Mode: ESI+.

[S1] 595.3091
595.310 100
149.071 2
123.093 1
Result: Best ion formula, uncertain: C26H52KO12+. Another ion of the same compound would help confirm this. RT 216 s.

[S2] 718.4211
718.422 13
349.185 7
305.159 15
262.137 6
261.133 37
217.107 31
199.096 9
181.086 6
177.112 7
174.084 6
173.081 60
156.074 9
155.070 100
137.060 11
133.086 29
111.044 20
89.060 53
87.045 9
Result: Ion C32H64NO16+, likely [M+NH4]+ of C32H60O16; structure open. Confidence 0.85. RT 224 s.
Peak formulas, by exact mass: 87.045 C4H7O2+; 89.060 C4H9O2+; 111.044 C6H7O2+; 133.086 C6H13O3+; 137.060 C8H9O2+; 173.081 C8H13O4+; 177.112 C8H17O4+; 181.086 C10H13O3+; 199.096 C10H15O4+; 217.107 C10H17O5+; 261.133 C12H21O6+; 305.159 C14H25O7+; 349.185 C16H29O8+; 718.422 precursor

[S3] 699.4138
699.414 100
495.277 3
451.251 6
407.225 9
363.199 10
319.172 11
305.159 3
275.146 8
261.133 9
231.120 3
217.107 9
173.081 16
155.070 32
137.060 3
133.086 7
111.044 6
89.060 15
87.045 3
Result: Small ions: 89.060 C4H9O2+, 87.045 C4H7O2+. Possible markers: 89.060 (polyethylene glycol unit). Ranked ion formulas (unconfirmed): C33H63O15+ (score 0.16, explains 97%); C40H59O10+ (score 0.11, explains 100%). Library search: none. RT 223 s.

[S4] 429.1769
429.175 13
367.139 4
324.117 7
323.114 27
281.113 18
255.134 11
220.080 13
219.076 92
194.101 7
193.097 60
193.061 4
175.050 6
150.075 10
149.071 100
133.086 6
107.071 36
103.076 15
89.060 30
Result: Best ion formula, uncertain: C21H25N4O6+. Confidence 0.56. RT 215 s.
Peak formulas, by exact mass: 103.076 C5H11O2+; 107.071 C4H11O3+; 149.071 C8H9N2O+; 175.050 C9H7N2O2+; 193.061 C9H9N2O3+; 193.097 C10H13N2O2+; 219.076 C11H11N2O3+; 255.134 C12H19N2O4+; 281.113 C13H17N2O5+; 323.114 C17H15N4O3+; 367.139 C19H19N4O4+ loss of C2H6O2; 429.175 precursor
Candidates for C21H24N4O6 [M+H]+, with the chance of each: Cc1ccc(NC(=O)Nc2ccc(C)c(NC(=O)OCCOCCO)c2)cc1N=C=O (in silico) 14%; none of these 86%

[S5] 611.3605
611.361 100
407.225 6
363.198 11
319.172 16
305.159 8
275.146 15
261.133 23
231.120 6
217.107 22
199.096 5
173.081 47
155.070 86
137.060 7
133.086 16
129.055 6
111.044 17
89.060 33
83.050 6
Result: Ion C27H56NaO13+, likely [M+Na]+ of C27H56O13; structure open. Likely class: Organooxygen compounds. Another ion of the same compound would help confirm this. Confidence 0.87. RT 216 s.
Peak formulas, by exact mass: 83.050 C5H7O+; 89.060 C4H9O2+; 111.044 C6H7O2+; 129.055 C6H9O3+; 133.086 C6H13O3+; 137.060 C8H9O2+; 363.198 C15H32NaO8+; 407.225 C17H36NaO9+; 611.361 precursor

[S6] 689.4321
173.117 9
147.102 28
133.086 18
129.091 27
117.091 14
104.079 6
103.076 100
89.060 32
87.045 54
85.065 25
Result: Best ion formula, uncertain: C32H65O15+. Confidence 0.86. RT 224 s.
Peak formulas, by exact mass: 85.065 C5H9O+; 87.045 C4H7O2+; 89.060 C4H9O2+; 103.076 C5H11O2+; 117.091 C6H13O2+; 129.091 C7H13O2+; 133.086 C6H13O3+; 147.102 C7H15O3+; 173.117 C9H17O3+

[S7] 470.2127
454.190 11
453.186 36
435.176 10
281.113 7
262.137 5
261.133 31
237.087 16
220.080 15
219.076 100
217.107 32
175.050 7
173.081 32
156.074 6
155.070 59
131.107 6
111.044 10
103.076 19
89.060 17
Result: Neutral losses: NH3 to 453.186. Small ions: 89.060 C4H9O2+. Possible markers: 89.060 (polyethylene glycol unit). Ranked ion formulas (unconfirmed): C25H32N3O4S+ (score 0.30, explains 100%); C19H33N3NaO9+ (score 0.08, explains 100%). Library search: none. RT 219 s.

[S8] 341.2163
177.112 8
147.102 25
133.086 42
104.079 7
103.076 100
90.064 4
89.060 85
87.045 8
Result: Tentatively COCCOCCOCCOCCOCCOCCOCCO or a related isomer (C15H32O8, [M+H]+). Likely class: Organooxygen compounds. Confidence 0.52. RT 218 s.
Peak formulas, by exact mass: 87.045 C4H7O2+; 89.060 C4H9O2+; 103.076 C5H11O2+; 133.086 C6H13O3+; 147.102 C7H15O3+; 177.112 C8H17O4+
Candidates for C15H32O8 [M+H]+, with the chance of each: COCCOCCOCCOCCOCCOCCOCCO 50%; none of these 50%

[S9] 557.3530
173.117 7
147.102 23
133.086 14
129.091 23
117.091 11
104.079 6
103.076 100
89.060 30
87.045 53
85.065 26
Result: [M+H]+ of C26H52O12; best candidate, uncertain: C=CCOCCOCCOCCOCCOCCOCCOCCOCCOCCOCCOCCOC. Likely class: Organooxygen compounds. Confidence 0.61. RT 214 s.
Peak formulas, by exact mass: 85.065 C5H9O+; 87.045 C4H7O2+; 89.060 C4H9O2+; 103.076 C5H11O2+; 117.091 C6H13O2+; 129.091 C7H13O2+; 133.086 C6H13O3+; 147.102 C7H15O3+; 173.117 C9H17O3+
Candidates for C26H52O12 [M+H]+, with the chance of each: C=CCOCCOCCOCCOCCOCCOCCOCCOCCOCCOCCOCCOC 61%; COCCOCCOCCOCCOCCOCCOCCOCCOCCOCCOC1CCCCO1 6%; C=COCCCOCCOCCOCCOCCOCCOCCOCCOCCOCCOCCOC 3%; none of these 30%

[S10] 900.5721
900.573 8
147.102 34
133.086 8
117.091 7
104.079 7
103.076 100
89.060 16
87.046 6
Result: Ion C40H86NO20+, likely [M+NH4]+ of C40H82O20; structure open. Confidence 0.80. RT 213 s.
Peak formulas, by exact mass: 87.046 C4H7O2+; 89.060 C4H9O2+; 103.076 C5H11O2+; 117.091 C6H13O2+; 133.086 C6H13O3+; 147.102 C7H15O3+; 900.573 precursor
Candidates for C40H82O20 [M+NH4]+, with the chance of each: COCCOCCOCCOCCOCCOCCOCCOCCOCCOCCOCCOCCOCCOCCOCCOCCOCCOCCOCCOC (in silico) 17%; none of these 83%

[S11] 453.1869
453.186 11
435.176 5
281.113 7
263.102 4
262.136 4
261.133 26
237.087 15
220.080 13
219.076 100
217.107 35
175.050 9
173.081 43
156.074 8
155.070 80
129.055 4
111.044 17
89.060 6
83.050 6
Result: Small ions: 89.060 C4H9O2+. Ranked ion formulas (unconfirmed): C21H29N2O9+ (score 0.40, explains 89%). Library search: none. RT 219 s.

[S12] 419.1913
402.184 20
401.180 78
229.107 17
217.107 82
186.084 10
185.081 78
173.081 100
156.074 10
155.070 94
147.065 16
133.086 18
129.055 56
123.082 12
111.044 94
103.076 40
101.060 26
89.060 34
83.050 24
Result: Ion C19H31O10+, likely [M+H]+ of C19H30O10; structure open. Confidence 0.77. RT 214 s.
Peak formulas, by exact mass: 83.050 C5H7O+; 89.060 C4H9O2+; 101.060 C5H9O2+; 103.076 C5H11O2+; 111.044 C6H7O2+; 123.082 C8H11O+; 129.055 C6H9O3+; 133.086 C6H13O3+; 147.065 C6H11O4+; 173.081 C8H13O4+; 185.081 C9H13O4+; 217.107 C10H17O5+; 229.107 C11H17O5+; 401.180 C19H29O9+ loss of H2O

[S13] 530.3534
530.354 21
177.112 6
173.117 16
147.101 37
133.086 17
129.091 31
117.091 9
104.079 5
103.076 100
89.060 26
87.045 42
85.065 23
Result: [M+NH4]+ of C24H48O11; best candidate, uncertain: C=CCOCCOCCOCCOCCOCCOCCOCCOCCOCCOCCOC. Likely class: Organooxygen compounds. Confidence 0.53. RT 215 s.
Peak formulas, by exact mass: 85.065 C5H9O+; 87.045 C4H7O2+; 89.060 C4H9O2+; 103.076 C5H11O2+; 117.091 C6H13O2+; 129.091 C7H13O2+; 133.086 C6H13O3+; 147.101 C7H15O3+; 173.117 C9H17O3+; 177.112 C8H17O4+; 530.354 precursor
Candidates for C24H48O11 [M+NH4]+, with the chance of each: C=CCOCCOCCOCCOCCOCCOCCOCCOCCOCCOCCOC 53%; C=COCCCOCCOCCOCCOCCOCCOCCOCCOCCOCCOC 3%; none of these 44%

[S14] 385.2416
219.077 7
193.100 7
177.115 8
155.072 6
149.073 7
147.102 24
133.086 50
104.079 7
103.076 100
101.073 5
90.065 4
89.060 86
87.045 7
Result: [M+H]+ of C17H36O9; best candidate, uncertain: COCCOCCOCCOCCOCCOCCOCCOCCO. Likely class: Organooxygen compounds. Confidence 0.52. RT 213 s.
Peak formulas, by exact mass: 87.045 C4H7O2+; 89.060 C4H9O2+; 103.076 C5H11O2+; 133.086 C6H13O3+; 147.102 C7H15O3+; 193.100 C15H13+
Candidates for C17H36O9 [M+H]+, with the chance of each: COCCOCCOCCOCCOCCOCCOCCOCCO 52%; none of these 48%

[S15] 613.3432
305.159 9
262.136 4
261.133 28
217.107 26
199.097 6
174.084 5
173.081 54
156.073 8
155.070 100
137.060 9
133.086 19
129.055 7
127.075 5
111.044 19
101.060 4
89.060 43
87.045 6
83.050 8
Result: Best ion formula, uncertain: C28H53O14+. Confidence 0.90. RT 222 s.
Peak formulas, by exact mass: 83.050 C5H7O+; 87.045 C4H7O2+; 89.060 C4H9O2+; 101.060 C5H9O2+; 111.044 C6H7O2+; 127.075 C7H11O2+; 129.055 C6H9O3+; 133.086 C6H13O3+; 137.060 C8H9O2+; 173.081 C8H13O4+; 199.097 C10H15O4+; 217.107 C10H17O5+; 261.133 C12H21O6+; 305.159 C14H25O7+

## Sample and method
Organism: Homo sapiens
Mass spectrometer: Q Exactive
Study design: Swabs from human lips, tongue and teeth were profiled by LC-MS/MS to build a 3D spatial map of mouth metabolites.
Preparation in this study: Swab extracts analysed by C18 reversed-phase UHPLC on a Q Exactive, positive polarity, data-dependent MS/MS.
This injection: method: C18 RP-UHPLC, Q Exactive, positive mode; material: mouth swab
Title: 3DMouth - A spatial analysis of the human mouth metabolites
